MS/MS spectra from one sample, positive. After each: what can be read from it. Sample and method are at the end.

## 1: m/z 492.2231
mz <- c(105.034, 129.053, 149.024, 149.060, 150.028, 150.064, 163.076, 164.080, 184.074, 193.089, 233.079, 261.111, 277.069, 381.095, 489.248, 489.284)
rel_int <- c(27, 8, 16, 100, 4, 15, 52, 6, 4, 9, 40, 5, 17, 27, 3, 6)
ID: C25H34NO9+; most likely C25H30O9 as [M+NH4]+. No structure assigned. Class: Benzene and substituted derivatives. Another ion of the same compound would help confirm this. Retention time: 5.7 min.
Peak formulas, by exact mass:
105.034 C7H5O+
149.024 C8H5O3+
149.060 C9H9O2+
163.076 C10H11O2+
193.089 C11H13O3+

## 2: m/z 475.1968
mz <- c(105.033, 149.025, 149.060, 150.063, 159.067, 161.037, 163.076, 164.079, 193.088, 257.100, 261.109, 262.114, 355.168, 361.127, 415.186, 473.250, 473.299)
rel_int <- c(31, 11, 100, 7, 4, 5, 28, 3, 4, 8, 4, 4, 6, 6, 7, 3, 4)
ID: C25H31O9+; most likely C25H30O9 as [M+H]+. No structure assigned. Class: Benzene and substituted derivatives. Another ion of the same compound would help confirm this. Retention time: 5.7 min.
Peak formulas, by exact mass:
105.033 C7H5O+
149.025 C8H5O3+
149.060 C9H9O2+
159.067 C7H11O4+
163.076 C10H11O2+
193.088 C11H13O3+
257.100 C19H13O+
361.127 C19H21O7+

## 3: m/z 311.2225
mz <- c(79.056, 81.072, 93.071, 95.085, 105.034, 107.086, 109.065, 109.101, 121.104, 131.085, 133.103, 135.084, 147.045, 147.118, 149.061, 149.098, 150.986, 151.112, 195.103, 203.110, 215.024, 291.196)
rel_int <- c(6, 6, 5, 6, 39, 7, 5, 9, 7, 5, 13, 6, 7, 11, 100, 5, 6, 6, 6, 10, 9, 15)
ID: Ion formula probably C18H31O4+. Retention time: 5.6 min.
Peak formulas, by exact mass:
79.056 C6H7+
81.072 C6H9+
93.071 C7H9+
95.085 C7H11+
105.034 C7H5O+
107.086 C8H11+
109.065 C7H9O+
109.101 C8H13+
131.085 C10H11+
133.103 C10H13+
147.045 C9H7O2+
147.118 C11H15+
149.061 C9H9O2+
149.098 C10H13O+
151.112 C10H15O+
195.103 C11H15O3+

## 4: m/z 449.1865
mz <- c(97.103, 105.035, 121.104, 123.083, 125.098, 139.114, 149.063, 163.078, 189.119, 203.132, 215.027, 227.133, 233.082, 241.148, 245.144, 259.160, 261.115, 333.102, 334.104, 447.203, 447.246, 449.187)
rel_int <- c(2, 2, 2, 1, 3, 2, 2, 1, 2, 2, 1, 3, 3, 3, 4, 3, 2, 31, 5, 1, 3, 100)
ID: Small ions: 139.114 C9H15O+, 97.103 C7H13+. Retention time: 5.1 min.

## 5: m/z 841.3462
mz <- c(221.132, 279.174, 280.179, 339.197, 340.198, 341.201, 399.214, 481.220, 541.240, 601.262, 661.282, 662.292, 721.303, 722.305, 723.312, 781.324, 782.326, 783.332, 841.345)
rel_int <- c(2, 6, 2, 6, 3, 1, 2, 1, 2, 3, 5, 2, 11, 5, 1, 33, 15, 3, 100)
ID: Mass differences fit C2H4O2 to 781.324, C6H12O6 to 661.282. Retention time: 5.7 min.

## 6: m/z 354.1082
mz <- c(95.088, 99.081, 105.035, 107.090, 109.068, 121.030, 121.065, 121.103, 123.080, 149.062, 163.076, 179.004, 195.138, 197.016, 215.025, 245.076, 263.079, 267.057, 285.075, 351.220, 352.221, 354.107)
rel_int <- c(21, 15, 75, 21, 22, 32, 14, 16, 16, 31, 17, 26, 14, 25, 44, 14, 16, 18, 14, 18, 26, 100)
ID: Ranked ion formulas (unconfirmed): C16H18F2N3O2S+ (score 0.86, explains 85%). Top candidate: [M+H]+ of C16H17F2N3O2S. Assuming C16H18F2N3O2S+: fragment formulas: 197.016 C8H3F2N2O2+, 163.076 C10H11O2+, 123.080 C8H11O+, 121.030 C7H5O2+, 109.068 C4H10FO2+, 99.081 C6H11O+, 95.088 C7H11+. Retention time: 5.2 min.

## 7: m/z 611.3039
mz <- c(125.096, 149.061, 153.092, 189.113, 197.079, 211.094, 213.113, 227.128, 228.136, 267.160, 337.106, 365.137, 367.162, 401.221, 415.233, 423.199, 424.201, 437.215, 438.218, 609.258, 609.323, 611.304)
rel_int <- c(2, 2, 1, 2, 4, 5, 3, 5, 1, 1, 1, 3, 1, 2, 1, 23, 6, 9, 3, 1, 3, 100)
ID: Ion formula probably C29H48NaO12+. Retention time: 5.7 min.
Peak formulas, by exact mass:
149.061 C9H9O2+
153.092 C9H13O2+
189.113 C9H17O4+
197.079 C8H14NaO4+
211.094 C9H16NaO4+
611.304 C29H48NaO12+ precursor

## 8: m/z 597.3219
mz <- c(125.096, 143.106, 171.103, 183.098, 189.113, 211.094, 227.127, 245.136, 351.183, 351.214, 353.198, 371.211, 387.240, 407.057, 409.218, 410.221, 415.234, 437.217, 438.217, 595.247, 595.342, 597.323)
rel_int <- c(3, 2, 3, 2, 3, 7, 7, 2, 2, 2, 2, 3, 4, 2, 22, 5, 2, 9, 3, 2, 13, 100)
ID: Ion formula probably C29H50NaO11+. Retention time: 5.7 min.
Peak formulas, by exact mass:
143.106 C8H15O2+
171.103 C9H15O3+
189.113 C9H17O4+
211.094 C9H16NaO4+
351.214 C18H32NaO5+
409.218 C20H34NaO7+
437.217 C21H34NaO8+
597.323 C29H50NaO11+ precursor

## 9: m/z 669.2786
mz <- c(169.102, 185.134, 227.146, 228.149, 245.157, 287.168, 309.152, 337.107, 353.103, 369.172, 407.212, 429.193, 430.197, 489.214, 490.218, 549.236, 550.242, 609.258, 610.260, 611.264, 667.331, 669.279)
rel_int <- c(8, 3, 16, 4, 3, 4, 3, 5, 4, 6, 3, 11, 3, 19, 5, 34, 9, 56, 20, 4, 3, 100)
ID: C30H46NaO15+; most likely C30H46O15 as [M+Na]+. No structure assigned. This scan alone may not settle the call. Retention time: 5.4 min.
Peak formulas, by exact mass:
169.102 C13H13+
185.134 C14H17+
227.146 C16H19O+
245.157 C16H21O2+
287.168 C18H23O3+
369.172 C20H26NaO5+
407.212 C22H31O7+
429.193 C22H30NaO7+
489.214 C24H34NaO9+
669.279 C30H46NaO15+ precursor

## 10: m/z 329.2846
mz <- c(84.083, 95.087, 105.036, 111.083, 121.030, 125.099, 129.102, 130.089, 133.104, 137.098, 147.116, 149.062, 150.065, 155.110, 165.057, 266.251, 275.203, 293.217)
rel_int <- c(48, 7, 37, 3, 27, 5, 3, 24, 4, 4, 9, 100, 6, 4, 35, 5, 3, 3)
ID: Small ions: 130.089 C6H12NO2+, 95.087 C7H11+, 84.083 C5H10N+. Retention time: 5.2 min.

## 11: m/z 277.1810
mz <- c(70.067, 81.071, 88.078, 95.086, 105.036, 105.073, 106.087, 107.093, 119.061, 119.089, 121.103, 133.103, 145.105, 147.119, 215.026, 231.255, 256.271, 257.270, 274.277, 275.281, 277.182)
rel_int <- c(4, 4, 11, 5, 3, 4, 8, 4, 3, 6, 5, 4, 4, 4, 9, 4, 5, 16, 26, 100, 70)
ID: The ion is C15H26NaO3+. Much of the strong signal is not assigned to this ion. Retention time: 5.3 min.

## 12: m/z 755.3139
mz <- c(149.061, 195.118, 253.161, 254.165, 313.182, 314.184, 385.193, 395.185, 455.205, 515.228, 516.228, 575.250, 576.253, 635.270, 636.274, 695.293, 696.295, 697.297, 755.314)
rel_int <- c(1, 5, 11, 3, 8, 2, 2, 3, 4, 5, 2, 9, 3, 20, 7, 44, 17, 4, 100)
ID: Mass differences fit C2H4O2 to 695.293, C6H12O6 to 575.250. Retention time: 5.5 min.

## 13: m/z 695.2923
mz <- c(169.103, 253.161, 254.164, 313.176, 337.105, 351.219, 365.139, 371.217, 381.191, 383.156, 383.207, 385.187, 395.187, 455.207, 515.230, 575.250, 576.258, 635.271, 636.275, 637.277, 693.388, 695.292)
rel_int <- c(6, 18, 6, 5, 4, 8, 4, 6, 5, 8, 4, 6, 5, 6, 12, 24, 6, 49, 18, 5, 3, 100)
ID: Ion formula probably C32H48NaO15+. Retention time: 5.5 min.
Peak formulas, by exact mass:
169.103 C13H13+
253.161 C18H21O+
313.176 C18H26NaO3+
455.207 C24H32NaO7+
515.230 C26H36NaO9+
635.271 C30H44NaO13+ (C2H4O2 lost)
695.292 C32H48NaO15+ precursor

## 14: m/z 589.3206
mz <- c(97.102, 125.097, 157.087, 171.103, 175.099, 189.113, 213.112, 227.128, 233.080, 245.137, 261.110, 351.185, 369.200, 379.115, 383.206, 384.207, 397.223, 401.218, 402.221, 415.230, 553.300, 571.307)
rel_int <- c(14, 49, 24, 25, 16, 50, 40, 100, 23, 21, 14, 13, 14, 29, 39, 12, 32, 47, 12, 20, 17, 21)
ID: Ion formula probably C29H49O12+. Retention time: 5.7 min.
Peak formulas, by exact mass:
97.102 C7H13+
125.097 C8H13O+
157.087 C8H13O3+
171.103 C9H15O3+
175.099 C8H15O4+
189.113 C9H17O4+
213.112 C11H17O4+
227.128 C12H19O4+
233.080 C13H13O4+
245.137 C12H21O5+
351.185 C19H27O6+
383.206 C20H31O7+
397.223 C21H33O7+
401.218 C20H33O8+
415.230 C21H35O8+
553.300 C29H45O10+ (2 H2O lost)

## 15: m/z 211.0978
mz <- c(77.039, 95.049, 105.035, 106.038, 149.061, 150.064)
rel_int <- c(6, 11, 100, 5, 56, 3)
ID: Likely 2-(2-Hydroxyethoxy)ethyl benzoate, O=C(OCCOCCO)c1ccccc1 (C11H14O4, [M+H]+). Class: Benzene and substituted derivatives. Retention time: 5.6 min.
Peak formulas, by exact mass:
77.039 C6H5+ phenyl
95.049 C6H7O+
105.035 C7H5O+ benzoyl
149.061 C9H9O2+ (C2H6O2 lost)
Chance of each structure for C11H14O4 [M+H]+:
2-(2-Hydroxyethoxy)ethyl benzoate, O=C(OCCOCCO)c1ccccc1 75%
other 25%

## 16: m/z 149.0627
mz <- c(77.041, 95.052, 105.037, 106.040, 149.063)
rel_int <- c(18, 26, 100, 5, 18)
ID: Ranked ion formulas (unconfirmed): C6H13O2S+ (score 0.13, explains 58%). Retention time: 5.1 min.

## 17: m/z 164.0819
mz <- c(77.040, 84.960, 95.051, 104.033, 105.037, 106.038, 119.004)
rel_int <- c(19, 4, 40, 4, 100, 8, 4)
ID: Ion formula probably C8H10N3O+. Much of the strong signal is not assigned to this ion. Retention time: 5.1 min.

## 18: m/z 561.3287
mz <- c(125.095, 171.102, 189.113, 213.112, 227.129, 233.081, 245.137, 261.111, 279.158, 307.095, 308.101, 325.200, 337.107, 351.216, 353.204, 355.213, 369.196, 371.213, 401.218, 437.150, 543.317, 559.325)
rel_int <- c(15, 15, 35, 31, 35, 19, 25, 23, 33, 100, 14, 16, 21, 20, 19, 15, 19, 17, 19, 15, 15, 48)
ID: The ion is C28H49O11+. This scan alone may not settle the call. Retention time: 5.6 min.
Peak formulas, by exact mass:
171.102 C9H15O3+
189.113 C9H17O4+
213.112 C11H17O4+
227.129 C12H19O4+
233.081 C13H13O4+
245.137 C12H21O5+
279.158 C16H23O4+
325.200 C18H29O5+
351.216 C20H31O5+
355.213 C19H31O6+
369.196 C19H29O7+
401.218 C20H33O8+
543.317 C28H47O10+ (H2O lost)

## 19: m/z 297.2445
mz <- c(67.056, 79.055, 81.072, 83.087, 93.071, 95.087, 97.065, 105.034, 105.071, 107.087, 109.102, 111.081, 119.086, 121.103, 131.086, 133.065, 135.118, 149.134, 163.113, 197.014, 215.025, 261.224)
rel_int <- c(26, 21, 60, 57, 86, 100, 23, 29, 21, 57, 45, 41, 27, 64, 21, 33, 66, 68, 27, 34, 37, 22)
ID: Tentatively the lipid FA 18:2;O (C18H32O3, [M+H]+). Retention time: 5.5 min.
Peak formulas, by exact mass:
67.056 C5H7+
79.055 C6H7+
81.072 C6H9+
83.087 C6H11+
93.071 C7H9+
95.087 C7H11+
97.065 C6H9O+
105.034 C7H5O+
105.071 C8H9+
107.087 C8H11+
109.102 C8H13+
111.081 C7H11O+
119.086 C9H11+
121.103 C9H13+
131.086 C10H11+
133.065 C9H9O+
135.118 C10H15+
149.134 C11H17+
163.113 C11H15O+
261.224 C18H29O+ (2 H2O lost)

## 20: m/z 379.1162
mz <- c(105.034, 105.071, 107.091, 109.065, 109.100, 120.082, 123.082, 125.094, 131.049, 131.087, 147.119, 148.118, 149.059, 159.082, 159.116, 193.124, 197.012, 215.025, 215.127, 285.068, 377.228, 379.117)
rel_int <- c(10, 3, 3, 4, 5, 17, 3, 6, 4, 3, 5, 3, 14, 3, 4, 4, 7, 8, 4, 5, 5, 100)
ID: Ranked ion formulas (unconfirmed): C14H23N2O8S+ (score 0.14, explains 87%). Retention time: 5.6 min.

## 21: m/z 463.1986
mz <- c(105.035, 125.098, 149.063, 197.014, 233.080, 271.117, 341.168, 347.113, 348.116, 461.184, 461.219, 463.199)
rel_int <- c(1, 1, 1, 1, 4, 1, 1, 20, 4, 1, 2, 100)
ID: Ion formula probably C22H32NaO9+. This scan alone may not settle the call. Retention time: 5.4 min.
Peak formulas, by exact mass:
105.035 C7H5O+
125.098 C8H13O+
347.113 C16H20NaO7+
463.199 C22H32NaO9+ precursor

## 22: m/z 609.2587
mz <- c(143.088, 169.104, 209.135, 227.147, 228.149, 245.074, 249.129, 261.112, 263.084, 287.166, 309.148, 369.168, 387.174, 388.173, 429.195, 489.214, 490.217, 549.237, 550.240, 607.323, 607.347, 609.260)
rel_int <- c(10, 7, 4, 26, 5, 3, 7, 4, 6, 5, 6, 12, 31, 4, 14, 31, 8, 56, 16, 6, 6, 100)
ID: C28H42NaO13+; most likely C28H42O13 as [M+Na]+. No structure assigned. This scan alone may not settle the call. Retention time: 5.3 min.
Peak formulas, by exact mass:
143.088 C11H11+
169.104 C13H13+
209.135 C16H17+
227.147 C16H19O+
369.168 C20H26NaO5+
429.195 C22H30NaO7+
609.260 C28H42NaO13+ precursor

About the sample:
Species: Homo sapiens
Mass spectrometer: maXis
Preparation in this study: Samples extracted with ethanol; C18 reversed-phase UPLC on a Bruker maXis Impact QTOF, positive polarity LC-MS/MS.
Method: C18 RP-UPLC maXis Impact positive mode
Material: oral cavity swab
Clinical group: healthy late preterm infant
MassIVE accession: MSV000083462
